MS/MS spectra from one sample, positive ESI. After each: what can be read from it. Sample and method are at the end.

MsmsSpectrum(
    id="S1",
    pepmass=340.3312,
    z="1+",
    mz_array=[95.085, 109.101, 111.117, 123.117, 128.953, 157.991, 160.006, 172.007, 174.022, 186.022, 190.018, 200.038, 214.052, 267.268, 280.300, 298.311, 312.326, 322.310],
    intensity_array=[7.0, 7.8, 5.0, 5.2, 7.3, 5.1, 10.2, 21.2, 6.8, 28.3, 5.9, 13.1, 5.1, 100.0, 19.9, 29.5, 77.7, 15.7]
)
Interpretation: Low-mass fragments fit 123.117 C9H15+, 111.117 C8H15+, 109.101 C8H13+, 95.085 C7H11+. Ranked ion formulas (unconfirmed): C20H42N3O+, score 0.28. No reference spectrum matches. RT = 1473 s

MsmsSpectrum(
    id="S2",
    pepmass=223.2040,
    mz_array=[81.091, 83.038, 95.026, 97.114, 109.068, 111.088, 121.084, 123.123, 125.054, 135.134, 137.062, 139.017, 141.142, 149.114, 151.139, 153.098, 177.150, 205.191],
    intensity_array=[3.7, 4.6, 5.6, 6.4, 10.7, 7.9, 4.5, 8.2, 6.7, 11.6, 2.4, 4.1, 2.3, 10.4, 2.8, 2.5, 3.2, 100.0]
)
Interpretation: Ion formula C15H27O+; adduct and structure open. This scan alone may not settle the call. RT = 1493 s

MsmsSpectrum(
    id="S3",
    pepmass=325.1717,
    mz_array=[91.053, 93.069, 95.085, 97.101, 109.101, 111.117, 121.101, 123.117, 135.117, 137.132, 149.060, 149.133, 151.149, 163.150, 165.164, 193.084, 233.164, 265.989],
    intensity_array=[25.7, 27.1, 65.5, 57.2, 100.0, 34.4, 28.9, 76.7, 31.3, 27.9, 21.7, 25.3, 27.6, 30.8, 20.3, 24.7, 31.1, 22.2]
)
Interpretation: Low-mass fragments fit 137.132 C10H17+, 135.117 C10H15+, 123.117 C9H15+, 121.101 C9H13+, 111.117 C8H15+, 109.101 C8H13+, 97.101 C7H13+, 95.085 C7H11+. Formula: undetermined. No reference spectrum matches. RT = 1507 s

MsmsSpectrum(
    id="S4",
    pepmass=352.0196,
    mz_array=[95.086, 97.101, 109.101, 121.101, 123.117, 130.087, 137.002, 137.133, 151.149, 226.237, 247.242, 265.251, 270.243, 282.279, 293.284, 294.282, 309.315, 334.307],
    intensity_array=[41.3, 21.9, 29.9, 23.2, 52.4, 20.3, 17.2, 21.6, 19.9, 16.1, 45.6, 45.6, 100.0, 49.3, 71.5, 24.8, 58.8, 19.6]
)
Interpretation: Low-mass fragments fit 151.149 C11H19+, 137.133 C10H17+, 130.087 C6H12NO2+, 123.117 C9H15+, 121.101 C9H13+, 109.101 C8H13+, 97.101 C7H13+, 95.086 C7H11+. Formula: undetermined. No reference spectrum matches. RT = 1509 s

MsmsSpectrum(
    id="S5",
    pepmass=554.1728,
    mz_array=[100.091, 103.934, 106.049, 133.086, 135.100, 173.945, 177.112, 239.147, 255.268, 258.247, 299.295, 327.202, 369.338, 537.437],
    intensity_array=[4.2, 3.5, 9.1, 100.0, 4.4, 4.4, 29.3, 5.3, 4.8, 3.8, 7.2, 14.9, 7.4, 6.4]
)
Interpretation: Low-mass fragments fit 133.086 C6H13O3+, 106.049 C3H8NO3+. Often a marker: 133.086 (polyethylene glycol unit); isomers are possible. Formula: undetermined. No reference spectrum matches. RT = 1512 s

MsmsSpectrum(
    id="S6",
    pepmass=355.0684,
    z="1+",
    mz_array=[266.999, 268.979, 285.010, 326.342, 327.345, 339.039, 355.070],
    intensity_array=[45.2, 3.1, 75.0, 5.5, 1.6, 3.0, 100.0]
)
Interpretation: Reads as siloxane background ion. RT = 1526 s

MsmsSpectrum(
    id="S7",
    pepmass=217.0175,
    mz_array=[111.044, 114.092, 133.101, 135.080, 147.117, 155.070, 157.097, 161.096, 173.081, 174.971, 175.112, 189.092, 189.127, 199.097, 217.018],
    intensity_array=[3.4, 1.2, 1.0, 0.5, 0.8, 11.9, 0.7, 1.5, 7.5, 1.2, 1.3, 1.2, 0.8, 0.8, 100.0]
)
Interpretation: Low-mass fragments fit 111.044 C6H7O2+. Formula: undetermined. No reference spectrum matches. RT = 1530 s

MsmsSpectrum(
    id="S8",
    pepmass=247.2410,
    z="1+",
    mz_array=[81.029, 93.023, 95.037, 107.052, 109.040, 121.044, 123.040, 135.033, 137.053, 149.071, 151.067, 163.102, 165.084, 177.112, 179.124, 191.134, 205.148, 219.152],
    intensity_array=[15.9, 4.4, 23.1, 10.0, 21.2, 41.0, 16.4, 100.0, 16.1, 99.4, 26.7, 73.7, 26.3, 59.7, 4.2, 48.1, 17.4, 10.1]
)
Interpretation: Ion formula C18H31+; adduct and structure open. This scan alone may not settle the call. Much of the strong signal is not assigned to this ion. RT = 1535 s

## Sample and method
Organism or sample type: Homo sapiens
MS platform: LTQ Orbitrap Velos
Study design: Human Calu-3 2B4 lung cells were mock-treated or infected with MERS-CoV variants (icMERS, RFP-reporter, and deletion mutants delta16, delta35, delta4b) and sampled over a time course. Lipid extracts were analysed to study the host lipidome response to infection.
Treatment: mock infection
Material: Calu-3 2B4 cells
Time: 7 hours
Method: lipidomics, positive mode
Title: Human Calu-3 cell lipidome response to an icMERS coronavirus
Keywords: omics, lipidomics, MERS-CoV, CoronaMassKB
